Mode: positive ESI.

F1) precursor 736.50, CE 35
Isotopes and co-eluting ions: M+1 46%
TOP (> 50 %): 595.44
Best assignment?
Ion formula probably C41H71NO8P+. This scan alone may not settle the call. RT 44.4 min.

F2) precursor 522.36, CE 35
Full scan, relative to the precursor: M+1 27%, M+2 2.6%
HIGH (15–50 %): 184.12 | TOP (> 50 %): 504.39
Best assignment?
The ion is C26H53NO7P+. This scan alone may not settle the call. RT 44.9 min.

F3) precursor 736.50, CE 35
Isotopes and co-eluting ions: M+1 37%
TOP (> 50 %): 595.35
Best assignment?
Ion formula probably C41H71NO8P+. This scan alone may not settle the call. RT 44.4 min.

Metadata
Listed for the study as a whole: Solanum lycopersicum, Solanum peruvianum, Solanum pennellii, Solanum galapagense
MS platform: LTQ-FT (Thermo Fisher Scientific)
This injection: organism: Solanum pimpinellifolium; tissue: fruit; cultivar: LA1589
Dataset: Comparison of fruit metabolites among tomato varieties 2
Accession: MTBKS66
